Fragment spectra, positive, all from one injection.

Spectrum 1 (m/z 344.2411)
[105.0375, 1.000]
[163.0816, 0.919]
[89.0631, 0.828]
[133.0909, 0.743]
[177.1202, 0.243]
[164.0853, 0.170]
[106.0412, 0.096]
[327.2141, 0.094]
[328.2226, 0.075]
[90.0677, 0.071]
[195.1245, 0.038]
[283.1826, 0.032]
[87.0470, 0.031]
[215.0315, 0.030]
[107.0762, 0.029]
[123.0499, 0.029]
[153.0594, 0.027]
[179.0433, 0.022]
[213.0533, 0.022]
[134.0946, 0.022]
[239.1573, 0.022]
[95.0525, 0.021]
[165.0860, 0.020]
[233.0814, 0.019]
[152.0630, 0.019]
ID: Best ion formula, uncertain: C18H34NO5+. This spectrum alone may not be enough to confirm it. Some main peaks are unassigned, so the spectrum may be mixed. It comes off at 157 s.

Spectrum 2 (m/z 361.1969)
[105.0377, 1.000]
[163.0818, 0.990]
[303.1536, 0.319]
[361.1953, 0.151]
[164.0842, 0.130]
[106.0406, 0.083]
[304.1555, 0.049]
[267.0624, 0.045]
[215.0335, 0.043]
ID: Best ion formula, uncertain: C19H26N3O4+. The selected precursor is its M+1 isotope peak. It comes off at 165 s.

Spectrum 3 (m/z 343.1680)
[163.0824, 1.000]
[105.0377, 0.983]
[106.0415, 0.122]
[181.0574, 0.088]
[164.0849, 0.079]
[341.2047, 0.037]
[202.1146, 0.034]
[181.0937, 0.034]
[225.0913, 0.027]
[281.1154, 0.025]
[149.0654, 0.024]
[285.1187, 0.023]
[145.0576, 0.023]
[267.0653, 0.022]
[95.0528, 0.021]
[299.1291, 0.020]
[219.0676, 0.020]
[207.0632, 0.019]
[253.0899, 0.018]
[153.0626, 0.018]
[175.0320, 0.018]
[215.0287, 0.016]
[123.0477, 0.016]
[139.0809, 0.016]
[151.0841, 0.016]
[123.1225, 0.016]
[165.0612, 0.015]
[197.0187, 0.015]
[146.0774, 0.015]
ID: Best ion formula, uncertain: C19H23N2O4+. A better scan would help confirm this. It comes off at 174 s.

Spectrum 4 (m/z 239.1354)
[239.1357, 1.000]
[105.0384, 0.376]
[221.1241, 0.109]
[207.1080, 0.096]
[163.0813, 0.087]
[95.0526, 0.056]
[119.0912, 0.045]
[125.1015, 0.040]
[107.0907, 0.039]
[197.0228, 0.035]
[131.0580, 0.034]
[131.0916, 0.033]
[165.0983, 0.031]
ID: Precursor loses H2O to 221.1241, CH4O to 207.1080. It comes off at 175 s.

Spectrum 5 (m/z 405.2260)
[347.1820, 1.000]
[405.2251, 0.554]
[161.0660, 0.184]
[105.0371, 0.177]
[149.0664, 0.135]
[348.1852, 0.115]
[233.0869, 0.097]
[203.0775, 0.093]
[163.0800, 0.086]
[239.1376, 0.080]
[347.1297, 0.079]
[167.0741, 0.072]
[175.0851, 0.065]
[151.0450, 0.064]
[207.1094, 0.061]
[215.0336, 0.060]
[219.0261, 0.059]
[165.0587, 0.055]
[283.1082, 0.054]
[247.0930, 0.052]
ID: Best ion formula, uncertain: C18H33N2O8+. A better scan would help confirm this. It comes off at 176 s.
Assigned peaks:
- 175.0851 = C10H11N2O+
- 215.0336 = C12H7O4+
- 219.0261 = C6H7N2O7+
- 239.1376 = C12H19N2O3+
- 247.0930 = C9H15N2O6+
- 347.1820 = C15H27N2O7+ (loss of C3H6O)
- 405.2251 = C18H33N2O8+ (precursor)

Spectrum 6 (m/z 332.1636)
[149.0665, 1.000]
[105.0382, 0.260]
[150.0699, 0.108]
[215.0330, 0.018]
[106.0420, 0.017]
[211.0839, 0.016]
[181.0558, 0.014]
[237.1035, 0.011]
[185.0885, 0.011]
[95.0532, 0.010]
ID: Composition C16H27ClNO4+; not identified further. A better scan would help confirm this. Some main peaks are unassigned, so the spectrum may be mixed. It comes off at 191 s.

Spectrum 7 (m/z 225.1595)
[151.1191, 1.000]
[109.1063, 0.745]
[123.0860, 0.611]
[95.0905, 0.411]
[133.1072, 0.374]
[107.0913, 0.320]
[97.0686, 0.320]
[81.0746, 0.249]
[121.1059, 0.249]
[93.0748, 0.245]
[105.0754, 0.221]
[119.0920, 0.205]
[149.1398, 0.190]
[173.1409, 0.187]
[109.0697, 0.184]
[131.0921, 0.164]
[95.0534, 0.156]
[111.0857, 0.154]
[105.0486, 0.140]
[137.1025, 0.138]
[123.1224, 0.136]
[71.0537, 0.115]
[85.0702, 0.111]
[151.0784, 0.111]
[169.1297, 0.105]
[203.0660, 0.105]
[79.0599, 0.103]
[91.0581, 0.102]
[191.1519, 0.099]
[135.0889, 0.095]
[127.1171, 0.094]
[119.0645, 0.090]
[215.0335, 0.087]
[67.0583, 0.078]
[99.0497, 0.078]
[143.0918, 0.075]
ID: Best ion formula, uncertain: C12H21N2O2+. This spectrum alone may not be enough to confirm it. Some main peaks are unassigned, so the spectrum may be mixed. It comes off at 200 s.

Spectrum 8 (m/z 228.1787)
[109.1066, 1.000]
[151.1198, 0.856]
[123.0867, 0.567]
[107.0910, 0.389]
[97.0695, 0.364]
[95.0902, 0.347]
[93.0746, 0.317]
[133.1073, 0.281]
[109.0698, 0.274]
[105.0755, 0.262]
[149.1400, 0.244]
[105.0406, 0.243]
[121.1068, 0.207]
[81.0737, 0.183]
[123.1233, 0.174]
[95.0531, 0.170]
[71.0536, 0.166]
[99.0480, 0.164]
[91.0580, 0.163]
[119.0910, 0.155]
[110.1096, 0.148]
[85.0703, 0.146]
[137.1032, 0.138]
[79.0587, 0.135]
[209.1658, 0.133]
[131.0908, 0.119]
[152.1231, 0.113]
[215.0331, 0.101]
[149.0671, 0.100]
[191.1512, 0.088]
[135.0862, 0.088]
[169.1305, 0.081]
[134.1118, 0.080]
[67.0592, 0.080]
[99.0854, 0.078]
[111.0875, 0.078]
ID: Fragments with one fitting formula: 149.1400 C5H17N4O+. It comes off at 201 s.

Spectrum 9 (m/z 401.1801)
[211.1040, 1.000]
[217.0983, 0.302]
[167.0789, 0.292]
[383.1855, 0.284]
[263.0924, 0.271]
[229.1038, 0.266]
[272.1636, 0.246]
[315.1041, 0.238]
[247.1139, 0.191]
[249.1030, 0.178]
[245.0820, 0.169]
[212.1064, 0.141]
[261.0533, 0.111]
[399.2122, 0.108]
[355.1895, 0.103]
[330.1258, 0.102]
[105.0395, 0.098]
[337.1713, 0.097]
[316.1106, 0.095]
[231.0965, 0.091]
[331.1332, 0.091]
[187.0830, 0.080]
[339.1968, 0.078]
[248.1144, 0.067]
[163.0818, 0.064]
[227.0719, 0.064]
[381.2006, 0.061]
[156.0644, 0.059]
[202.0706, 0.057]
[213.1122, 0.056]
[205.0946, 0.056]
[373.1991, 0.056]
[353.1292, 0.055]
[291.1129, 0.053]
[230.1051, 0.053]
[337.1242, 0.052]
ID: Best ion formula, uncertain: C19H29O9+. This spectrum alone may not be enough to confirm it. Some main peaks are unassigned, so the spectrum may be mixed. It comes off at 211 s.

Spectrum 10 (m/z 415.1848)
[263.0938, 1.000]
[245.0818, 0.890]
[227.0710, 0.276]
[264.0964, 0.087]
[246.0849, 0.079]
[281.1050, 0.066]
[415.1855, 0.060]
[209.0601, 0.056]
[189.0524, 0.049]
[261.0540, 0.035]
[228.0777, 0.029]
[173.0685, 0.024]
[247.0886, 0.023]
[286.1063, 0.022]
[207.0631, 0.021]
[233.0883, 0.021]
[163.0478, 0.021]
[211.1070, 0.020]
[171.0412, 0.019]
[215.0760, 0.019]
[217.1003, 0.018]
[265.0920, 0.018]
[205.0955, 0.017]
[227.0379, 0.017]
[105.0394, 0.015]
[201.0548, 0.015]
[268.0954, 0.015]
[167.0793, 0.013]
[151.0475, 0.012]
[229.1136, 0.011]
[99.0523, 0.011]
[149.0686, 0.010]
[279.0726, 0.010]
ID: Ranked ion formulas (unconfirmed): C22H27N2O6+ 0.12. It comes off at 213 s.

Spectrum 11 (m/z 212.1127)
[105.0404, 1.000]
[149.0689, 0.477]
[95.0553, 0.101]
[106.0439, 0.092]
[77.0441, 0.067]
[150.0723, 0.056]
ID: Ranked ion formulas (unconfirmed): C7H18NO6+ 0.17. It comes off at 224 s.

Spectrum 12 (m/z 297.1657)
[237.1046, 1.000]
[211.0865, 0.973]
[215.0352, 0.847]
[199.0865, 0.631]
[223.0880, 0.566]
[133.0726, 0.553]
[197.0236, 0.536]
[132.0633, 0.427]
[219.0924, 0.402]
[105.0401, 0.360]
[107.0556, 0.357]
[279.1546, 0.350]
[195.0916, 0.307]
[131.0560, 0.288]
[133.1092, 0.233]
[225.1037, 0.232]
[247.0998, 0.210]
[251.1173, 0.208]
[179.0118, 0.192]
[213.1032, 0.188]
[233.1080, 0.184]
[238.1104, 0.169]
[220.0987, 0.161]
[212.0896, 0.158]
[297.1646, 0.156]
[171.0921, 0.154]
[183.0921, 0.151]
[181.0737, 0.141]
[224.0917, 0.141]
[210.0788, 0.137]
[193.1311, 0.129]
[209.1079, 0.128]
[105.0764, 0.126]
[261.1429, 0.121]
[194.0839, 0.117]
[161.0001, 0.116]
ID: Precursor loses H2O to 279.1546, 2 H2O to 261.1429. It comes off at 225 s.

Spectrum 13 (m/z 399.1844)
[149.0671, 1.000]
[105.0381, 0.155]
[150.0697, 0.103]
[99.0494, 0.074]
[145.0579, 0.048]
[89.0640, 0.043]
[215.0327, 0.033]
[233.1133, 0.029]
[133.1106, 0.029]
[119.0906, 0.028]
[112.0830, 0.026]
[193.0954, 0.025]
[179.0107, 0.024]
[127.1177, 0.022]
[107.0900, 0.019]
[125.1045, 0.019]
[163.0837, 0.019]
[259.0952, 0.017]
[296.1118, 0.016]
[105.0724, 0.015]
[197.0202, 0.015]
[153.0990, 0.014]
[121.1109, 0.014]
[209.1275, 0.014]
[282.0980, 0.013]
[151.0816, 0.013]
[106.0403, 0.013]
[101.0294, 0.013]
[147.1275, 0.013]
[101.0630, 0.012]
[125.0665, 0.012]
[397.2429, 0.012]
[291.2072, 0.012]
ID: Best ion formula, uncertain: C23H27O6+. A better scan would help confirm this. Some main peaks are unassigned, so the spectrum may be mixed. It comes off at 270 s.

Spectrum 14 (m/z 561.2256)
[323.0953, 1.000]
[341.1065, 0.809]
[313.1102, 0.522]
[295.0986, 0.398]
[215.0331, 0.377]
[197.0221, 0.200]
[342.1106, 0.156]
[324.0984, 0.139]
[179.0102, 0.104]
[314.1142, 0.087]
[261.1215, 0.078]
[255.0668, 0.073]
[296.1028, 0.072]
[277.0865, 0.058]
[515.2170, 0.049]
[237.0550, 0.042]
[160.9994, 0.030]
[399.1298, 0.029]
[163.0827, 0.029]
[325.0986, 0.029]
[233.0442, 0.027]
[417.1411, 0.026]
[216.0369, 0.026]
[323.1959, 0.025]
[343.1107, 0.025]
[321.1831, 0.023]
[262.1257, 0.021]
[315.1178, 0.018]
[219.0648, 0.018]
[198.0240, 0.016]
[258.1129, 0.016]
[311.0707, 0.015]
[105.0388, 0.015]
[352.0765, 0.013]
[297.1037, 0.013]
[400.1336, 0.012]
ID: Ranked ion formulas (unconfirmed): C31H33N2O8+ 0.14. It comes off at 277 s.

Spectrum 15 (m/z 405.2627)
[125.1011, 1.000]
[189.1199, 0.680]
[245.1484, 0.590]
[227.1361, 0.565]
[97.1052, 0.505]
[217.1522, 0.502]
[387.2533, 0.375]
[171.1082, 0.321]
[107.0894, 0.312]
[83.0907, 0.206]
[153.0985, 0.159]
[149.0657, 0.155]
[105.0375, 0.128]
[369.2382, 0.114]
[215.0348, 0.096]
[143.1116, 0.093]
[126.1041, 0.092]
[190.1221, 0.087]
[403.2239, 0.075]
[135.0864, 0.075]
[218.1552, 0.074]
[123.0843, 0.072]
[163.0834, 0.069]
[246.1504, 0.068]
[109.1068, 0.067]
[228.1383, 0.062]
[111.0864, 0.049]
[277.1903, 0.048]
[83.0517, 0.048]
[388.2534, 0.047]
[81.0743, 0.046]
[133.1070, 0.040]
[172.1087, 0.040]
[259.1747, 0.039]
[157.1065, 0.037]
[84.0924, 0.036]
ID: Composition C24H37O5+; not identified further. A better scan would help confirm this. Some main peaks are unassigned, so the spectrum may be mixed. It comes off at 282 s.

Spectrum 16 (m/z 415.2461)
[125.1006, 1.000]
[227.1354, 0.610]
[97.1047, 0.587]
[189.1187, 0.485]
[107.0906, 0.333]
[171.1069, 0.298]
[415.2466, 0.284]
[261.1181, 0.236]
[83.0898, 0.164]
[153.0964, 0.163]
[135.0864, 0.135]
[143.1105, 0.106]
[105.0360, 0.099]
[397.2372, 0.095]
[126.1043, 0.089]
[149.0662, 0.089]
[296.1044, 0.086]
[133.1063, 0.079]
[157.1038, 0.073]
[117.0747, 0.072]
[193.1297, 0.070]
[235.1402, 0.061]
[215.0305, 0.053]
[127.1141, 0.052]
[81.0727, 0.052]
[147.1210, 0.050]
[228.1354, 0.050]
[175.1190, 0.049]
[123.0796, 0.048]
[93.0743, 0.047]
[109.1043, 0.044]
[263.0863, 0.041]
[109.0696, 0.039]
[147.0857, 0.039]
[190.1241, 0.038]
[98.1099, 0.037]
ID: Best ion formula, uncertain: C23H36NaO5+. Another ion of the same compound would help confirm this. Some main peaks are unassigned, so the spectrum may be mixed. It comes off at 292 s.

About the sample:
Sample origin: Homo sapiens
Acquired on: maXis
Preparation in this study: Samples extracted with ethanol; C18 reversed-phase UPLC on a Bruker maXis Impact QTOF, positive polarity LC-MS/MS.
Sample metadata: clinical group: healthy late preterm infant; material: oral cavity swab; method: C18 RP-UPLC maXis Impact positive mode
